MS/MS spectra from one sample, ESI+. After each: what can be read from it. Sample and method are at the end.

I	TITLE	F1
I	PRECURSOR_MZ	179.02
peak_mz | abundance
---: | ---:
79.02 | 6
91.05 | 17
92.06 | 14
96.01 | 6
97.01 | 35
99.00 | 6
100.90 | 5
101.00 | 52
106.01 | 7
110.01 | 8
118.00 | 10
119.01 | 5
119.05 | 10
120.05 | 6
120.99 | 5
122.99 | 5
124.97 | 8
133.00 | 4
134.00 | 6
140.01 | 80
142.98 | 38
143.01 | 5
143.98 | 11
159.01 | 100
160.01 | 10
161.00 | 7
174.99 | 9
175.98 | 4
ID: Ion formula probably C4H12NaO2S2+. This scan alone may not settle the call. Retention time: 100 s.

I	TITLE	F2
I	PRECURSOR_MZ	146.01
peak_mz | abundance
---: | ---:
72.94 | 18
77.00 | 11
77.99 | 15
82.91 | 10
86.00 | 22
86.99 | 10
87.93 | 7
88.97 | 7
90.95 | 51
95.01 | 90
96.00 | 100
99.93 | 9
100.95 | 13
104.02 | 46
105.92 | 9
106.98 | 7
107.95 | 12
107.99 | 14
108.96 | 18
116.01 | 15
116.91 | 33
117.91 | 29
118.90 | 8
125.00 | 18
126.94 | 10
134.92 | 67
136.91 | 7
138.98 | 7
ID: Likely inorganic or metal-containing ion. This scan alone may not settle the call. Retention time: 91 s.

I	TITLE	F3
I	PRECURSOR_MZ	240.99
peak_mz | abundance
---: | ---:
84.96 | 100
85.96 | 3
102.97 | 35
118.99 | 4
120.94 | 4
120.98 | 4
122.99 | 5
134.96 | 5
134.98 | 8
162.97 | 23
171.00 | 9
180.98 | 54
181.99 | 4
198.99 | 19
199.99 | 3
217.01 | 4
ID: Likely inorganic or metal-containing ion. Retention time: 97 s.

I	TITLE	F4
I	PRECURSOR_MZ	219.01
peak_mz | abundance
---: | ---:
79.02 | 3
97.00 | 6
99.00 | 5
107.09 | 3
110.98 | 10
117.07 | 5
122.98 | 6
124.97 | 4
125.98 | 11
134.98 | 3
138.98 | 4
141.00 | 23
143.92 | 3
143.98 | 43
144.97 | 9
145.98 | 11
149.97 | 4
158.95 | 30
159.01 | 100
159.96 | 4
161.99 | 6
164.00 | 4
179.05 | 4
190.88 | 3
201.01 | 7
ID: Likely inorganic or metal-containing ion. This scan alone may not settle the call. Retention time: 129 s.

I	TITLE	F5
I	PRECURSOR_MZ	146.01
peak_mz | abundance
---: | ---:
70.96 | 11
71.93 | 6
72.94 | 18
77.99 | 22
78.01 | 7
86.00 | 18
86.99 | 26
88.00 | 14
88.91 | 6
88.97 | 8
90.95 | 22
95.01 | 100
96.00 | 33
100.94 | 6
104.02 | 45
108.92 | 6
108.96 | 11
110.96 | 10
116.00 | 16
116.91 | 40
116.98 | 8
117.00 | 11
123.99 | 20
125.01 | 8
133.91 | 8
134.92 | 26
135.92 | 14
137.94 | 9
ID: Likely inorganic or metal-containing ion. This scan alone may not settle the call. Retention time: 121 s.

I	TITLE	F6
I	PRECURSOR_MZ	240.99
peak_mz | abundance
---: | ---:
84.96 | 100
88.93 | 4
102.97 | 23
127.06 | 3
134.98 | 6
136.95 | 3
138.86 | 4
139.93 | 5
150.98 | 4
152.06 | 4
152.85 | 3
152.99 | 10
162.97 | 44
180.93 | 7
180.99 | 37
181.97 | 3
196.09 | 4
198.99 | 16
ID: Likely inorganic or metal-containing ion. Retention time: 100 s.

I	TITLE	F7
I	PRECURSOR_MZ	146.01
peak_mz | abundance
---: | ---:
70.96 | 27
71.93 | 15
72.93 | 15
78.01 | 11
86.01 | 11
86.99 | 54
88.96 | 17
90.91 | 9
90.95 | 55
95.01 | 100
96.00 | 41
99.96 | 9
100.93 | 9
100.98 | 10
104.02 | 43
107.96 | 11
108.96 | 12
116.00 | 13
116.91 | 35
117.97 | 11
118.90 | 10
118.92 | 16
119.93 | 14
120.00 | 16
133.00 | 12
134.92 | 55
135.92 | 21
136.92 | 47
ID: Likely inorganic or metal-containing ion. This scan alone may not settle the call. Retention time: 123 s.

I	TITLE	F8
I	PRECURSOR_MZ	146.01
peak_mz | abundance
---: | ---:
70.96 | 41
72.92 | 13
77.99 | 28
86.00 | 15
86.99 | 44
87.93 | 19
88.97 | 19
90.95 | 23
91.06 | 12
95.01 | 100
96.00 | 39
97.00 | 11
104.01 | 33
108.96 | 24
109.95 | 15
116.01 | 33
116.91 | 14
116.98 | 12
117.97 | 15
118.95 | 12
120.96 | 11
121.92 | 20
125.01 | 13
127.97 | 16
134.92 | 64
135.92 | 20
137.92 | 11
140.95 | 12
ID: Likely inorganic or metal-containing ion. This scan alone may not settle the call. Retention time: 92 s.

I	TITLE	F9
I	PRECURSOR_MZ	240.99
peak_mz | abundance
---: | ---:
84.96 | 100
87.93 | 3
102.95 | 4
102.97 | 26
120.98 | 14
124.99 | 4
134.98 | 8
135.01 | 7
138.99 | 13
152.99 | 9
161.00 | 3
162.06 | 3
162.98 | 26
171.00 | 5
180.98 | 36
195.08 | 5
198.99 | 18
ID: Likely inorganic or metal-containing ion. Retention time: 128 s.

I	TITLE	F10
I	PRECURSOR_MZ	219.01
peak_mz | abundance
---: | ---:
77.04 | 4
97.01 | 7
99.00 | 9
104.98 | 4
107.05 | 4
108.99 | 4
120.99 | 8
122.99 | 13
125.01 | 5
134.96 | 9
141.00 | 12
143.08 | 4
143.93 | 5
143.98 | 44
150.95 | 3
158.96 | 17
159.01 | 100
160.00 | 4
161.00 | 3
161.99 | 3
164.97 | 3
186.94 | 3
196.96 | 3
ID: Likely inorganic or metal-containing ion. This scan alone may not settle the call. Retention time: 134 s.

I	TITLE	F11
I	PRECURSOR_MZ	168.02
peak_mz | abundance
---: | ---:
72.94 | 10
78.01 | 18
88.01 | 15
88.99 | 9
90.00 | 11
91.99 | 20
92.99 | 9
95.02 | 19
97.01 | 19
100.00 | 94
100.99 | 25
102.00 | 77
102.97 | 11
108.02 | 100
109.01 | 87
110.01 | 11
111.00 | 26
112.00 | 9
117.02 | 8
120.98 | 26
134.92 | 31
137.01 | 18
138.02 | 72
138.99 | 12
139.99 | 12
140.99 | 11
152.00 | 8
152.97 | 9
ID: Reads as magnesium adduct ion (MgC5H8N2OS+). Retention time: 88 s.

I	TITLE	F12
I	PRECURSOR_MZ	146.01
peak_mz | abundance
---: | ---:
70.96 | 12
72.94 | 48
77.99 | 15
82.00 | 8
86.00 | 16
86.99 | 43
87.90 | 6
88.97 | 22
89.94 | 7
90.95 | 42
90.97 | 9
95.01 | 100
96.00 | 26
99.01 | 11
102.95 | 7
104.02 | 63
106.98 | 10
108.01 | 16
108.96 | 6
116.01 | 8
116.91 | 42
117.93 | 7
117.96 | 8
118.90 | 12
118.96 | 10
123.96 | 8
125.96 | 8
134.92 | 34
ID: Likely inorganic or metal-containing ion. This scan alone may not settle the call. Retention time: 107 s.

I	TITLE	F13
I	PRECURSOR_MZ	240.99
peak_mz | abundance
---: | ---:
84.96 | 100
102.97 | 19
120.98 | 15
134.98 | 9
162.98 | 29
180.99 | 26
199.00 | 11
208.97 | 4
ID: Likely inorganic or metal-containing ion. Retention time: 115 s.

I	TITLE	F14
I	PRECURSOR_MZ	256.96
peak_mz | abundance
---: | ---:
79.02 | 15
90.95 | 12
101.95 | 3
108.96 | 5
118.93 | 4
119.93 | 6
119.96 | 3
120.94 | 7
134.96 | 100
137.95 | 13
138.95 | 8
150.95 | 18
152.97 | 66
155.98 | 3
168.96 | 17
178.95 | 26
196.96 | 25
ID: Likely inorganic or metal-containing ion. Retention time: 99 s.

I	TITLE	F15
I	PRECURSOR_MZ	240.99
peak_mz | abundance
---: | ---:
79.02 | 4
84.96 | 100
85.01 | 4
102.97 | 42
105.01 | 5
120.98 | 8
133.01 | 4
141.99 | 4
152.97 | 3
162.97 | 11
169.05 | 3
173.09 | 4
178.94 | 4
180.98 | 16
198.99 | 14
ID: Likely inorganic or metal-containing ion. Retention time: 142 s.

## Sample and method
MS platform: Maxis II HD Bruker q-TOF
Run type: standard
Project: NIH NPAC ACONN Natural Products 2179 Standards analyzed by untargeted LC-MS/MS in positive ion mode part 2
